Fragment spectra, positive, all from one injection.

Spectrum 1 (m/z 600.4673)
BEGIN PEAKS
73.0658 : 2
84.0873 : 11
86.0967 : 19
89.0200 : 16
89.0590 : 100 = C4H9O2+
131.0681 : 18
133.0851 : 84 = C6H13O3+
134.0881 : 16
161.1160 : 21 = C8H17O3+
169.1578 : 9 = C11H21O+
177.1115 : 31 = C8H17O4+
178.1150 : 19
203.1069 : 20 = C13H15O2+
309.1890 : 8 = C14H29O7+
371.2260 : 9 = C16H35O9+
415.2527 : 88 = C18H39O10+
416.2495 : 9 = C17H38NO10+
484.9493 : 4
535.1044 : 20
573.3425 : 6
584.4423 : 10
600.4658 : 35 = C30H66NO10+ (precursor)
END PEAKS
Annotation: [M+NH4]+ of C30H62O10; a weak lead is Polidocanol, CCCCCCCCCCCCOCCOCCOCCOCCOCCOCCOCCOCCOCCO or something close to it. Observed at 4.3 min.
Ranked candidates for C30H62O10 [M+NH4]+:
- Polidocanol, CCCCCCCCCCCCOCCOCCOCCOCCOCCOCCOCCOCCOCCO 69%
- none of these 31%

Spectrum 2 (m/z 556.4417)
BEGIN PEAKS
67.0140 : 5
83.0851 : 11 = C6H11+
89.0598 : 100 = C4H9O2+
90.0643 : 11
103.0378 : 5
133.0857 : 58 = C6H13O3+
134.0897 : 11
177.1116 : 32 = C8H17O4+
221.1372 : 5 = C10H21O5+
233.1898 : 6 = C16H25O+
270.2803 : 19
327.2029 : 11
371.2264 : 71 = C16H35O9+
372.0854 : 6
372.2256 : 15
373.2385 : 5
407.3362 : 5 = C22H47O6+
480.1311 : 4
493.2390 : 3
504.4172 : 5
538.4247 : 5
556.4364 : 11 = C28H62NO9+ (precursor)
END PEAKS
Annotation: [M+NH4]+ of C28H58O9; a weak lead is Octaethylene glycol monododecyl ether, CCCCCCCCCCCCOCCOCCOCCOCCOCCOCCOCCOCCO or something close to it. Likely class: Organooxygen compounds. Observed at 4.4 min.
Ranked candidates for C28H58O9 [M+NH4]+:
- Octaethylene glycol monododecyl ether, CCCCCCCCCCCCOCCOCCOCCOCCOCCOCCOCCOCCO 31%
- CCCCCCCCCCC(C)OCCOCCOCCOCCOCCOCCOCCOCCO (in silico) 4%
- CCCCCCCCCC(CC)OCCOCCOCCOCCOCCOCCOCCOCCO (in silico) 3%
- none of these 62%

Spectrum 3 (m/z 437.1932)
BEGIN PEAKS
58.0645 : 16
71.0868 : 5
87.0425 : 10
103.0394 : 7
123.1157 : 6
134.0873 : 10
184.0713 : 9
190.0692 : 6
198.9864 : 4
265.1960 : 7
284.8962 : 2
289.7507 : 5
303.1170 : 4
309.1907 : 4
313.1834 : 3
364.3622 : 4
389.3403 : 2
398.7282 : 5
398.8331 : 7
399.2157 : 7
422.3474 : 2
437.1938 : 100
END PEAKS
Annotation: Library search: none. No formula scored well. Low-mass fragments fit 103.0394 C4H7O3+, 58.0645 C3H8N+. Observed at 4.5 min.

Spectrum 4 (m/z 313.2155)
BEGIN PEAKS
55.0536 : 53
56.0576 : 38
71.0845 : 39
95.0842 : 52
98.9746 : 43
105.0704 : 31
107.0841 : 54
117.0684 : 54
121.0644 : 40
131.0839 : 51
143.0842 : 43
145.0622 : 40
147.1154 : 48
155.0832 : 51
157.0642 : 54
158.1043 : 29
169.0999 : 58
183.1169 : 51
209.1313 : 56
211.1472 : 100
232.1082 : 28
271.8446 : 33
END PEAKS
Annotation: The ion is C21H29O2+. Observed at 4.6 min.

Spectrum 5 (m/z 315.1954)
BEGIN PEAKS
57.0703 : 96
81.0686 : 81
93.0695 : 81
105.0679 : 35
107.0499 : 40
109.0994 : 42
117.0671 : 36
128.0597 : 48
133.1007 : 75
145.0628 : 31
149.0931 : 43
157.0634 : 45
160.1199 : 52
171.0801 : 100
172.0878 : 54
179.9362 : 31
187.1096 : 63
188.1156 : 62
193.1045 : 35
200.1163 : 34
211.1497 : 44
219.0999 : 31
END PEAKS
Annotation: The ion is C20H27O3+. Observed at 4.6 min.

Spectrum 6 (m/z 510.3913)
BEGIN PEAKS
57.0692 : 5 = C4H9+
83.0851 : 7 = C6H11+
86.0967 : 5 = C5H12N+
89.0589 : 6
104.1069 : 100 = C5H14NO+
105.1109 : 17
133.0854 : 8
135.1001 : 6
166.0638 : 4
177.1134 : 3
184.0719 : 7
259.1524 : 3
269.2159 : 2
270.1435 : 4
298.3079 : 2
327.1959 : 2
349.1691 : 3
368.1410 : 5
404.8246 : 3
408.3470 : 2
471.1207 : 6
510.3905 : 55 = C26H57NO6P+ (precursor)
END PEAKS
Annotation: Likely formula C26H56NO6P ([M+H]+, ion C26H57NO6P+). Likely class: Glycerophospholipids. Observed at 4.6 min.

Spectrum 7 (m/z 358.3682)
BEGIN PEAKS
57.0687 : 14
59.0500 : 6 = C3H7O+
71.0865 : 8
74.0600 : 100 = C3H8NO+
75.0629 : 14
85.1000 : 10 = C6H13+
87.0416 : 5
89.0589 : 4
97.0644 : 3
101.0778 : 5
116.0513 : 6
142.1561 : 5
159.0102 : 3
197.2253 : 3
267.8577 : 2
281.1342 : 5
286.7845 : 4
295.1715 : 4
298.2198 : 4
301.1425 : 7
301.2002 : 8
358.3677 : 25 = C22H48NO2+ (precursor)
END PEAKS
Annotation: Ion formula probably C22H48NO2+. A better scan would help confirm this. Observed at 4.8 min.
Ranked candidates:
- behenic-acid, CCCCCCCCCCCCCCCCCCCCCC(=O)O as [M+NH4]+ 30%
- 3-(nonadecan-2-ylamino)propane-1,2-diol, CCCCCCCCCCCCCCCCCC(C)NCC(O)CO as [M+H]+ 3%
- none of these 67%

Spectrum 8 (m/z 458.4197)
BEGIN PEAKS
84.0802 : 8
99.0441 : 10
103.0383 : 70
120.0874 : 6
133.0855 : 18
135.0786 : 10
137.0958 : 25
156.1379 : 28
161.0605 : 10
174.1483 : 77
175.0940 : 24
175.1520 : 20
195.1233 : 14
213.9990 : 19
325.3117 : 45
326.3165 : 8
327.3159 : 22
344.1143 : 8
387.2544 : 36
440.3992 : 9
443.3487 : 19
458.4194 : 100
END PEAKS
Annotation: Ion formula probably C27H56NO4+. Observed at 4.9 min.

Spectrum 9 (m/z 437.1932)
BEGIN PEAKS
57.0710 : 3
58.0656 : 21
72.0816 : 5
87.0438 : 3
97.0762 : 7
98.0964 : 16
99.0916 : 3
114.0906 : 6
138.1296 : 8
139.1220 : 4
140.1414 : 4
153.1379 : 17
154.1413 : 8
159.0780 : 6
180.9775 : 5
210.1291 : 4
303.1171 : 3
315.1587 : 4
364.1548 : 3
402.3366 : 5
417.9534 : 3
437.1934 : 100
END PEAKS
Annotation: Ion formula probably C24H30NaO6+. A better scan would help confirm this. Observed at 4.9 min.

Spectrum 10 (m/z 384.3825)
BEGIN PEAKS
56.0497 : 9 = C3H6N+
69.0720 : 5
74.0605 : 100 = C3H8NO+
86.0960 : 14 = C5H12N+
89.0610 : 6
100.1150 : 15
128.1033 : 8
133.0871 : 8
156.1383 : 11 = C9H18NO+
163.1001 : 9
186.2182 : 19
217.0332 : 7
228.1808 : 12
252.1816 : 10
306.0881 : 14
323.1849 : 7
327.2066 : 8
331.1310 : 12
341.1450 : 4
345.1799 : 4
367.3268 : 10
384.3821 : 7 = C24H50NO2+ (precursor)
END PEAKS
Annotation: Ion formula probably C24H50NO2+. Observed at 4.9 min.

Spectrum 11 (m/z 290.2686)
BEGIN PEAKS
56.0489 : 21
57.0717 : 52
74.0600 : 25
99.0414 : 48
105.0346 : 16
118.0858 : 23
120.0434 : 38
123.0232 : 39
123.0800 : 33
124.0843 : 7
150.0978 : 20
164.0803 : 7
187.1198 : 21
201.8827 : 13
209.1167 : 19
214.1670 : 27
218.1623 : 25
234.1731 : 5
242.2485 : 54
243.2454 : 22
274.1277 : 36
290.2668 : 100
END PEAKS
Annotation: Ion formula probably C16H36NO3+. Observed at 5.0 min.

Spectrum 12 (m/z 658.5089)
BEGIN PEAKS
57.0690 : 24 = C4H9+
87.0435 : 43 = C4H7O2+
88.0453 : 9
89.0595 : 31 = C4H9O2+
90.0634 : 10
133.0861 : 100 = C6H13O3+
143.1067 : 15 = C8H15O2+
163.1076 : 9
177.1095 : 37
257.8588 : 9
266.1668 : 15 = C19H22O+•
284.9391 : 13
309.2040 : 9 = C18H29O4+
309.8325 : 23
313.7457 : 16
414.1831 : 9
459.2789 : 88 = C20H43O11+
460.2820 : 59
461.2846 : 18
520.6924 : 8
601.3688 : 8
658.5040 : 40 = C33H72NO11+ (precursor)
END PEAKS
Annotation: Likely formula C33H68O11 ([M+NH4]+, ion C33H72NO11+). Likely class: Organooxygen compounds. Observed at 5.2 min.
Ranked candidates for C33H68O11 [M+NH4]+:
- C13-Alcohol-10-ethoxylate, CCCCCCCCCCCCCOCCOCCOCCOCCOCCOCCOCCOCCOCCOCCO 15%
- none of these 85%

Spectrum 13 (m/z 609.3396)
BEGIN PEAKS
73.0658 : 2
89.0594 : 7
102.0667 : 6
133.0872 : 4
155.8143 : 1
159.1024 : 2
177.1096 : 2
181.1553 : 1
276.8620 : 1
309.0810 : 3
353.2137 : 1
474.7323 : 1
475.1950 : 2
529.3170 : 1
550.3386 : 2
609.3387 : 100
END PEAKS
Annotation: Ion formula probably C34H50NaO8+. A better scan would help confirm this. Observed at 5.3 min.

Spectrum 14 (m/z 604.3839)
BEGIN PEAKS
59.0594 : 3
73.0276 : 9 = C3H5O2+
87.0443 : 10 = C4H7O2+
89.0600 : 13
154.1205 : 4
163.0760 : 4 = C10H11O2+
177.1266 : 17 = C12H17O+
207.1019 : 75 = C12H15O3+
208.1038 : 19
221.1343 : 5
263.1635 : 100 = C16H23O3+
264.1625 : 6
265.1638 : 6 = C12H25O6+
283.1767 : 9
313.1649 : 3
395.0798 : 4
475.2330 : 12 = C26H35O8+
494.7069 : 4
515.0789 : 3
531.2931 : 10 = C30H43O8+
564.6968 : 3
604.3821 : 10 = C34H54NO8+ (precursor)
END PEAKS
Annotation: Likely Cc1cc(CCC(=O)OCCOCCOCCOC(=O)CCc2cc(C)c(O)c(C(C)(C)C)c2)cc(C(C)(C)C)c1O (C34H50O8, [M+NH4]+). Observed at 5.4 min.
Ranked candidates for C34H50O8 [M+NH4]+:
- Cc1cc(CCC(=O)OCCOCCOCCOC(=O)CCc2cc(C)c(O)c(C(C)(C)C)c2)cc(C(C)(C)C)c1O 71%
- Cc1cc(O)c(C(C)(C)C)cc1CCC(=O)OCCOCCOCCOC(=O)CCc1cc(C(C)(C)C)c(O)cc1C 5%
- none of these 24%

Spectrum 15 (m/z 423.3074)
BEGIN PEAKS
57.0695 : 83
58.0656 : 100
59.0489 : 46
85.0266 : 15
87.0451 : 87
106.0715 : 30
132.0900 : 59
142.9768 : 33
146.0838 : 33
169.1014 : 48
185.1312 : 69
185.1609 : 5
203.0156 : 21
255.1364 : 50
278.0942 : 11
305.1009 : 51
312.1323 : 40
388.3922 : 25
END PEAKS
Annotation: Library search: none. No formula scored well. Low-mass fragments fit 169.1014 C13H13+, 59.0489 C3H7O+, 58.0656 C3H8N+, 57.0695 C4H9+. Observed at 5.5 min.

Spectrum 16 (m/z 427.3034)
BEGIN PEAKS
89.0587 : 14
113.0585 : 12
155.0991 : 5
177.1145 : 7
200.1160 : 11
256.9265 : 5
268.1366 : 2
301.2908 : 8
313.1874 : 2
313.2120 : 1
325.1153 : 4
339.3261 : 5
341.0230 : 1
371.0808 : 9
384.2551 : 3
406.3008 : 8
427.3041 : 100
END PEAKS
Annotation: Ion formula probably C22H44NaO6+. A better scan would help confirm this. Observed at 5.6 min.

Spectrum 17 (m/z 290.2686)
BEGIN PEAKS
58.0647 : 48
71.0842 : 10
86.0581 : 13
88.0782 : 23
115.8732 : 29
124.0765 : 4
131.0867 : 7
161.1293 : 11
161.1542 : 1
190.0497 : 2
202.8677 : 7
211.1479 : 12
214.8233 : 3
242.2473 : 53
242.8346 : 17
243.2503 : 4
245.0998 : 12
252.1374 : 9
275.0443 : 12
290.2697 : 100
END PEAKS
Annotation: Ion formula probably C16H36NO3+. Observed at 5.7 min.

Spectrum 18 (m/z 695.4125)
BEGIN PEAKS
84.0904 : 2
89.0599 : 5
141.0531 : 5
165.0525 : 2 = C7H10NaO3+
183.0625 : 2 = C7H12NaO4+
188.0304 : 2
211.1466 : 2 = C16H19+
219.1747 : 1 = C15H23O+
244.1406 : 3
271.0930 : 2 = C14H16NaO4+
302.1825 : 2
304.2317 : 2
315.1817 : 1
371.2200 : 2
387.2109 : 2
401.2301 : 2
417.2229 : 10 = C22H34NaO6+
418.2277 : 4
443.2412 : 21
444.2440 : 5
639.3488 : 3 = C35H52NaO9+
695.4119 : 100 = C39H60NaO9+ (precursor)
END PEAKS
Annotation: Likely formula C39H60O9 ([M+Na]+, ion C39H60NaO9+). Observed at 5.8 min.

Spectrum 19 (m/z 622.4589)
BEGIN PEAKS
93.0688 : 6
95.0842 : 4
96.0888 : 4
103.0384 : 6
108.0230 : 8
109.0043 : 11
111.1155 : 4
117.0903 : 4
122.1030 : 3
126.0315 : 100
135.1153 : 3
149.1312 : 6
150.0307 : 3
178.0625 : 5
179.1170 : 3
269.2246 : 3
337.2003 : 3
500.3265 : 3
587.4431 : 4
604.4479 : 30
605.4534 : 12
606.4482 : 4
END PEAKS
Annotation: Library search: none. No formula scored well. Mass differences fit H2O to 604.4479. Low-mass fragments fit 103.0384 C4H7O3+. Observed at 6.1 min.

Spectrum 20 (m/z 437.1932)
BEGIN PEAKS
73.0282 : 7 = C3H5O2+
89.0590 : 6
91.0547 : 4 = C7H7+
133.0849 : 6
180.0987 : 3
198.9419 : 6
226.2533 : 2
241.2171 : 2
259.0988 : 2
261.1291 : 3 = C10H22NaO6+
263.1530 : 1
311.8114 : 1
320.8116 : 1
377.1566 : 4
397.1958 : 3
402.1332 : 4
420.2221 : 1
422.3690 : 4
437.1940 : 100 = C24H30NaO6+ (precursor)
END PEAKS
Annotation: Ion formula probably C24H30NaO6+. A better scan would help confirm this. Observed at 6.1 min.

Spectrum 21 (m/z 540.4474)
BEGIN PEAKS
87.0431 : 6 = C4H7O2+
89.0601 : 52
90.0638 : 18
91.0638 : 11
127.0754 : 6 = C7H11O2+
133.0856 : 100
134.0879 : 26
135.0914 : 11
173.0352 : 6
177.1126 : 19
203.1256 : 8
221.1376 : 9
227.1264 : 11 = C12H19O4+
237.2004 : 3
239.1467 : 4
240.2304 : 10 = C15H30NO+
250.1766 : 5
283.1731 : 9 = C12H27O7+
327.1997 : 56 = C14H31O8+
328.2037 : 17
353.2141 : 3
396.9468 : 4
END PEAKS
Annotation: Likely formula C28H58O8 ([M+NH4]+, ion C28H62NO8+). Observed at 6.1 min.
Ranked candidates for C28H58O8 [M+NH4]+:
- CCCCCCCCCCCCCCOCCOCCOCCOCCOCCOCCOCCO 36%
- CCCCCCCCCCCCC(C)OCCOCCOCCOCCOCCOCCOCCO (in silico) 5%
- none of these 59%

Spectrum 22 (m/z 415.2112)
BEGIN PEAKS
54.9854 : 30
56.9644 : 25
60.0442 : 7
65.0378 : 7 = C5H5+
69.0332 : 8 = C4H5O+
77.0385 : 11 = C6H5+
81.0007 : 11
91.0539 : 44 = C7H7+
95.0157 : 10
103.0524 : 6
107.0164 : 9
107.0859 : 10 = C8H11+
109.0326 : 7
112.0510 : 7
112.9903 : 10
117.0686 : 10
119.0855 : 100 = C9H11+
120.0882 : 11
121.0336 : 8
135.0474 : 7
149.0233 : 7 = C8H5O3+
151.0754 : 8 = C9H11O2+
END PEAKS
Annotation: The ion is C24H31O6+. A better scan would help confirm this. Observed at 6.2 min.

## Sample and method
Species: Tunicata
Acquired on: 6545 Q-TOF LC/MS
Preparation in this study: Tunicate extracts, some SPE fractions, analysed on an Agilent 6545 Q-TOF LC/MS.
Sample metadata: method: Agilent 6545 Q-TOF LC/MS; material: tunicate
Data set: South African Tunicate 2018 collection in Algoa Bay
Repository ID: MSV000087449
